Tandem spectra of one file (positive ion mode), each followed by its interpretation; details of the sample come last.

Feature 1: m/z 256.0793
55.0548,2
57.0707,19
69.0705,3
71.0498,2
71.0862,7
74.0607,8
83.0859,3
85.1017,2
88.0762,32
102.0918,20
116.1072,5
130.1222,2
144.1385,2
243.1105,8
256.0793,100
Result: Fragments with one fitting formula: 116.1072 C6H14NO+, 102.0918 C5H12NO+, 88.0762 C4H10NO+, 74.0607 C3H8NO+, 71.0862 C5H11+, 71.0498 C4H7O+, 69.0705 C5H9+, 55.0548 C4H7+. The spectrum may be mixed. Observed at 10.1 min. Energy setting: 40.

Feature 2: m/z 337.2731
55.0550,14 <C4H7+>
57.0343,10 <C3H5O+>
57.0705,4 <C4H9+>
64.9781,25
67.0550,26 <C5H7+>
69.0705,15 <C5H9+>
79.0546,6 <C6H7+>
81.0705,28 <C6H9+>
83.0862,11 <C6H11+>
85.0400,3
91.0546,4 <C7H7+>
93.0705,7 <C7H9+>
95.0860,27 <C7H11+>
97.1014,6 <C7H13+>
105.0702,5 <C8H9+>
107.0860,6 <C8H11+>
109.1017,12 <C8H13+>
119.0860,3 <C9H11+>
121.1014,5 <C9H13+>
123.1168,7 <C9H15+>
131.0003,4
135.1167,3 <C10H15+>
140.9844,6
143.0004,3
147.1171,4 <C11H15+>
157.0163,3
174.9906,4
189.0060,9
200.9528,9
218.8694,3
225.0431,3
263.2379,4 <C18H31O+>
305.2169,12
319.1940,8
323.2260,29
337.2746,100 <precursor>
Result: Tentative composition C21H37O3+. Confidence 0.86. The spectrum may be mixed. Observed at 10.1 min. Energy setting: 40.

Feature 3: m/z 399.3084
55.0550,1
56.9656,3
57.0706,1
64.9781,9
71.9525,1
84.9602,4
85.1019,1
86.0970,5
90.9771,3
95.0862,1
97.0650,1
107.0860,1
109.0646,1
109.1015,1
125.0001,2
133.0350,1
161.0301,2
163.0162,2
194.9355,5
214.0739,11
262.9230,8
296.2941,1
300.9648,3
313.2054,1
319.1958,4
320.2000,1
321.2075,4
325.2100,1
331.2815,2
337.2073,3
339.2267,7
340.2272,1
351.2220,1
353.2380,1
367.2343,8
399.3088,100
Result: Fragments with one fitting formula: 109.1015 C8H13+, 107.0860 C8H11+, 97.0650 C6H9O+, 95.0862 C7H11+, 86.0970 C5H12N+, 85.1019 C6H13+, 57.0706 C4H9+. Observed at 10.1 min. Energy setting: 40.

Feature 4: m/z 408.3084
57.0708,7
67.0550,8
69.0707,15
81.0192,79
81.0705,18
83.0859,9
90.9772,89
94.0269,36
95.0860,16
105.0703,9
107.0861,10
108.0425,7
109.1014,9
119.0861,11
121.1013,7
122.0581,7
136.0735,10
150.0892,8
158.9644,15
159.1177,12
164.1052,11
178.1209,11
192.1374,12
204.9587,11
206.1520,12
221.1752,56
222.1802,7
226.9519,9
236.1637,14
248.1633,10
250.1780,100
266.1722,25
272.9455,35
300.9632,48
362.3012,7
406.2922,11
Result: Fragments with one fitting formula: 159.1177 C12H15+, 121.1013 C9H13+, 119.0861 C9H11+, 109.1014 C8H13+, 107.0861 C8H11+, 105.0703 C8H9+, 95.0860 C7H11+, 83.0859 C6H11+, 81.0705 C6H9+. Observed at 10.1 min. Energy setting: 40.

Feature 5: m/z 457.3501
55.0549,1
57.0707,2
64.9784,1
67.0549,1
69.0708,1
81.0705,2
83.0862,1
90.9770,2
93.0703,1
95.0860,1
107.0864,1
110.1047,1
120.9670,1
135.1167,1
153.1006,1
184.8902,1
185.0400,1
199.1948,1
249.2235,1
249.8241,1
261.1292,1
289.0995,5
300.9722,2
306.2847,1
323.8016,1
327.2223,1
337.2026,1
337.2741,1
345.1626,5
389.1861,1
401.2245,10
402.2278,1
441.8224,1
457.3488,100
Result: Fragments with one fitting formula: 135.1167 C10H15+, 107.0864 C8H11+, 95.0860 C7H11+, 93.0703 C7H9+, 83.0862 C6H11+, 81.0705 C6H9+, 67.0549 C5H7+, 55.0549 C4H7+. The spectrum may be mixed. Observed at 10.1 min. Energy setting: 40.

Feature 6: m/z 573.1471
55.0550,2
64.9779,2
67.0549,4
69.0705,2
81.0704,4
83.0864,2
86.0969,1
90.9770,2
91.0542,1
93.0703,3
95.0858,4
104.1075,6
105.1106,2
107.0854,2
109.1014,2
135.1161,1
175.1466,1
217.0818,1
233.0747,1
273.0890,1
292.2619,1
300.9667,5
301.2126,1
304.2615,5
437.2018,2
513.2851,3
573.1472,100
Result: Fragments with one fitting formula: 109.1014 C8H13+, 107.0854 C8H11+, 104.1075 C5H14NO+, 95.0858 C7H11+, 93.0703 C7H9+, 91.0542 C7H7+, 86.0969 C5H12N+, 81.0704 C6H9+, 69.0705 C5H9+, 67.0549 C5H7+, 55.0550 C4H7+. Observed at 10.1 min. Energy setting: 40.

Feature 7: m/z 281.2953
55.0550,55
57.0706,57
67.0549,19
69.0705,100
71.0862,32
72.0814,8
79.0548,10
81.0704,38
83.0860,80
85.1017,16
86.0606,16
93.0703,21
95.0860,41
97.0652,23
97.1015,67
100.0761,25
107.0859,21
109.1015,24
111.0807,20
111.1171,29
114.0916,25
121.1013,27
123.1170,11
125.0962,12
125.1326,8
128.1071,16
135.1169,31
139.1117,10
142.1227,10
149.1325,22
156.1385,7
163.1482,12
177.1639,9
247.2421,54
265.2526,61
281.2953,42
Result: Fragments with one fitting formula: 125.1326 C9H17+, 123.1170 C9H15+, 111.1171 C8H15+, 109.1015 C8H13+, 97.1015 C7H13+, 95.0860 C7H11+, 85.1017 C6H13+, 83.0860 C6H11+, 81.0704 C6H9+, 79.0548 C6H7+, 72.0814 C4H10N+, 71.0862 C5H11+, 69.0705 C5H9+, 67.0549 C5H7+, 57.0706 C4H9+, 55.0550 C4H7+. The spectrum may be mixed. Observed at 10.1 min. Energy setting: 40.

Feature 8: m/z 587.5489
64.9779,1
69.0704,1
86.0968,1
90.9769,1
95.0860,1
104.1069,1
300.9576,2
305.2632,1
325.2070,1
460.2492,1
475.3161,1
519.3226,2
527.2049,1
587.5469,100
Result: Fragments with one fitting formula: 104.1069 C5H14NO+, 95.0860 C7H11+, 86.0968 C5H12N+, 69.0704 C5H9+. Observed at 10.1 min. Energy setting: 40.

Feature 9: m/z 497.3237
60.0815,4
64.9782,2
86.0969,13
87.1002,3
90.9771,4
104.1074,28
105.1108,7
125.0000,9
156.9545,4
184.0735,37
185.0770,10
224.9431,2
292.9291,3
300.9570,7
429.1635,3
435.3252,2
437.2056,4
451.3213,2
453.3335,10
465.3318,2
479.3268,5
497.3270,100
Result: Fragments with one fitting formula: 104.1074 C5H14NO+, 86.0969 C5H12N+, 60.0815 C3H10N+. Observed at 10.1 min. Energy setting: 40.

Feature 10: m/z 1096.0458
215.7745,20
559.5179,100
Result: Composition C68H136N4NaO4+; not identified further. Another ion of the same compound would help confirm this. Much of the strong signal is not assigned to this ion. Observed at 10.1 min. Energy setting: 40.

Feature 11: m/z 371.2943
55.0551,10 <C4H7+>
67.0549,57 <C5H7+>
69.0704,7 <C5H9+>
73.0475,32
79.0549,5 <C6H7+>
81.0705,65 <C6H9+>
83.0861,5 <C6H11+>
86.0970,6
90.9772,24
91.0580,31
93.0703,6 <C7H9+>
95.0860,57 <C7H11+>
97.1017,3 <C7H13+>
107.0524,5
109.1015,34 <C8H13+>
114.0735,3
123.0443,68 <C7H7O2+>
123.1171,20 <C9H15+>
129.0549,4
132.1026,4
137.0597,11 <C8H9O2+>
137.1323,9 <C10H17+>
149.0597,21 <C9H9O2+>
151.1487,4 <C11H19+>
163.0755,35 <C10H11O2+>
177.0912,9 <C11H13O2+>
268.9787,11
285.0097,25
286.0114,5
299.0642,4
300.9480,4
304.2614,10
325.2068,6
355.0695,26
356.0713,6
371.2954,100 <precursor>
Result: Ion C25H39O2+, likely [M+H]+ of C25H38O2; structure open. Confidence 0.78. Observed at 10.2 min. Energy setting: 40.
Chance of each structure for C25H38O2 [M+H]+: 30% 5-[(8Z,11Z,14Z)-nonadeca-8,11,14-trienyl]benzene-1,3-diol, CCCCC=CCC=CCC=CCCCCCCCc1cc(O)cc(O)c1; 70% something else

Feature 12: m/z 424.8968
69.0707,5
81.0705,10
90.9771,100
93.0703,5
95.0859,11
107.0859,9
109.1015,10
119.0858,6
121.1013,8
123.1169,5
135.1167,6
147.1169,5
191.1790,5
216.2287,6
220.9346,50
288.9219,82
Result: Fragments with one fitting formula: 135.1167 C10H15+, 121.1013 C9H13+, 119.0858 C9H11+, 109.1015 C8H13+, 107.0859 C8H11+, 95.0859 C7H11+, 93.0703 C7H9+, 81.0705 C6H9+, 69.0707 C5H9+. Observed at 10.2 min. Energy setting: 40.

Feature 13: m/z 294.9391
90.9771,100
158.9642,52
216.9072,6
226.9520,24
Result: Likely inorganic or metal-containing ion. Confidence 0.80. Observed at 10.2 min. Energy setting: 40.

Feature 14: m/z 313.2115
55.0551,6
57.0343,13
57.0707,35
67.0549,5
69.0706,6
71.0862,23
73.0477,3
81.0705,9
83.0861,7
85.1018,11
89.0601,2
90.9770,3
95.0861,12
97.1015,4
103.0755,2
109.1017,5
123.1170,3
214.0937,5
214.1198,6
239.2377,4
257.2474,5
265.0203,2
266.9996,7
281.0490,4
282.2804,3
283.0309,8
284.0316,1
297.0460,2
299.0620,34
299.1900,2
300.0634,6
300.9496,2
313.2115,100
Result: Fragments with one fitting formula: 123.1170 C9H15+, 109.1017 C8H13+, 103.0755 C5H11O2+, 97.1015 C7H13+, 95.0861 C7H11+, 89.0601 C4H9O2+, 85.1018 C6H13+, 83.0861 C6H11+, 81.0705 C6H9+, 71.0862 C5H11+, 69.0706 C5H9+, 67.0549 C5H7+. The spectrum may be mixed. Observed at 10.2 min. Energy setting: 40.

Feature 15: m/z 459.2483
51.0256,2
51.0286,2
55.0548,2 <C4H7+>
57.0342,1 <C3H5O+>
57.0706,4 <C4H9+>
65.9343,1
67.0547,2 <C5H7+>
69.0705,3 <C5H9+>
71.0862,3 <C5H11+>
81.0702,2 <C6H9+>
83.0859,3 <C6H11+>
85.1015,2 <C6H13+>
89.0596,1 <C4H9O2+>
90.9770,2
93.0702,1 <C7H9+>
95.0860,4 <C7H11+>
97.1014,2 <C7H13+>
107.0853,1 <C8H11+>
109.1013,1 <C8H13+>
120.9664,4
121.1009,1 <C9H13+>
133.0651,1 <C9H9O+>
146.9819,10 <C2H5NaO4P+>
176.9928,1 <C3H7NaO5P+>
195.0036,2 <C3H9NaO6P+>
212.7702,1
237.0799,1
300.9567,3
313.2731,5
323.1983,1
330.2784,2
339.2897,6
361.9357,1
441.2376,3 <C21H39NaO6P+>
459.2482,100 <precursor>
Result: Probably LPA 18:1, C21H41O7P, as [M+Na]+. Confidence 0.80. Observed at 10.2 min. Energy setting: 40.

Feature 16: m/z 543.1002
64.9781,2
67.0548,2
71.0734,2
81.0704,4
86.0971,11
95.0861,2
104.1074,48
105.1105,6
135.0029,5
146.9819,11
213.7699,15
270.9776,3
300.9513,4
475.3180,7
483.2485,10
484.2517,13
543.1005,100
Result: Fragments with one fitting formula: 104.1074 C5H14NO+, 86.0971 C5H12N+, 81.0704 C6H9+. The spectrum may be mixed. Observed at 10.2 min. Energy setting: 40.

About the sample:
Organism: Triticum aestivum
Mass spectrometer: Thermo Q Exactive HF-X Orbitrap
Method: positive polarity, C18
Strain: Zhoumai 22
Extract: 80% methanol
Material: grain
Sample: cultivar: ZM22; chromatography: Reversed phase; Thermo Hypersil GOLD C18 (100 x 2.1mm, 1.9um)
Study: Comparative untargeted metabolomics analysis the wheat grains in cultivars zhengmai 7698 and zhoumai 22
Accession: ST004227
